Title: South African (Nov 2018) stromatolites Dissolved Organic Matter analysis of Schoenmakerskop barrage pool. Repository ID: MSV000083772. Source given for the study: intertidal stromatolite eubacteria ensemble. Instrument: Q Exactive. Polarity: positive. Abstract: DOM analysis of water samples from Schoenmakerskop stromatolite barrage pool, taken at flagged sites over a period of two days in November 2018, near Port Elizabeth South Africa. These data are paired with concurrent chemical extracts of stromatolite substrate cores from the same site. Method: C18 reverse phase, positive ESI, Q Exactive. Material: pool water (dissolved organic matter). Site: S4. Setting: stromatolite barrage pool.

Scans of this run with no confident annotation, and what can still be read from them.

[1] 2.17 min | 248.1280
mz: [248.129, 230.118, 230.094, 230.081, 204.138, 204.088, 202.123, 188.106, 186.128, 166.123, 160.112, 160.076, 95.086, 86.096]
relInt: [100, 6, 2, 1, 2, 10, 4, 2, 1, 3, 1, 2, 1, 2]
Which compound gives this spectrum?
Losses from the precursor: H2O to 230.118, CO2 to 204.138, CH2O2 to 202.123, C2H4O2 to 188.106. Assigned ions: 230.118 C14H16NO2+, 202.123 C13H16NO+. Composition C14H18NO3+; not identified further. Estimated probability 0.98.

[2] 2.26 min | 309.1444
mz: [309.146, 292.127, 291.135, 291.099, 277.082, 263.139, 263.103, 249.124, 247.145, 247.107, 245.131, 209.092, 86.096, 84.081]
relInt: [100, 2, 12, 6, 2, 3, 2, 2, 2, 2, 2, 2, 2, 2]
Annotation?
Losses from the precursor: CH2O2 to 263.139, C2H6O to 263.103, C2H4O2 to 249.124. Ion formula probably C15H21N2O5+. This scan alone may not settle the call.

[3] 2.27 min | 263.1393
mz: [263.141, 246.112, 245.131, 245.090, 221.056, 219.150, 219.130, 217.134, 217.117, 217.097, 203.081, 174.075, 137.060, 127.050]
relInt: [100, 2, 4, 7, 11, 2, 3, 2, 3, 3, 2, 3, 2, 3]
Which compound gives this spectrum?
Losses from the precursor: NH3 to 246.112, CO2 to 219.150, CH2O2 to 217.134, C2H6O to 217.097. Small ions: 137.060 C8H9O2+, 127.050 C5H7N2O2+.

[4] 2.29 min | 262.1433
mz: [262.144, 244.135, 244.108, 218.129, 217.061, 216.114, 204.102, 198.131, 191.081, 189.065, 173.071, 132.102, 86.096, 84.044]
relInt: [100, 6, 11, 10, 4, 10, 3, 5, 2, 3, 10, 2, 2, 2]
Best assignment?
Assigned ions: 204.102 C12H14NO2+, 86.096 C5H12N+, 84.044 C4H6NO+. Ion formula probably C15H20NO3+.

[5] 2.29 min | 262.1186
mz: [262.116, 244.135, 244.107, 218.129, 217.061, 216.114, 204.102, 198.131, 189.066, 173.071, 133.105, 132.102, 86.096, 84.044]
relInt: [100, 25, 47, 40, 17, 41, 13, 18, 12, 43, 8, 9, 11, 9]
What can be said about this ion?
Losses from the precursor: H2O to 244.107, CO2 to 218.129, C2H7N to 217.061. Peaks explained: 244.107 C13H14N3O2+, 218.129 C12H16N3O+, 217.061 C11H9N2O3+, 173.071 C10H9N2O+. C13H16N3O3+; most likely C13H15N3O3 as [M+H]+. No structure assigned. Estimated probability 0.78.

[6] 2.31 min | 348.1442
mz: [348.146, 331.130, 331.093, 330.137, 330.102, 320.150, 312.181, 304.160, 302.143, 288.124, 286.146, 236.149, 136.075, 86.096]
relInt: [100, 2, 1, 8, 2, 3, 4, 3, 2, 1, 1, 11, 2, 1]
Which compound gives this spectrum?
Losses from the precursor: CO to 320.150. Small ions: 136.075 C8H10NO+, 86.096 C5H12N+.

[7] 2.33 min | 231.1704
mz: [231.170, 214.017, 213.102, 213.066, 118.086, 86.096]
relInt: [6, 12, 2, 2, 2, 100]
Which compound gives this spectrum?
[M+H]+ of C11H22N2O3; a weak lead is H-Ile-Val-OH, CCC(C)C(N)C(=O)NC(C(=O)O)C(C)C or something close to it. Estimated probability 0.51.
Candidates for C11H22N2O3 [M+H]+, with the chance of each: H-Ile-Val-OH, CCC(C)C(N)C(=O)NC(C(=O)O)C(C)C (0.51); Leucylvaline, CC(C)CC(N)C(=O)NC(C(=O)O)C(C)C (0.06); not listed (0.43)

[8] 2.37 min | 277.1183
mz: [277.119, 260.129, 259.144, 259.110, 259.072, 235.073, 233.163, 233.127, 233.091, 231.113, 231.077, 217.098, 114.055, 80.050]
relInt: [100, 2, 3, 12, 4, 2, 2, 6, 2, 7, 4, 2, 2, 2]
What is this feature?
Losses from the precursor: CH2O2 to 231.113, C2H6O to 231.077, C2H4O2 to 217.098. Composition C14H17N2O4+; not identified further. This scan alone may not settle the call.
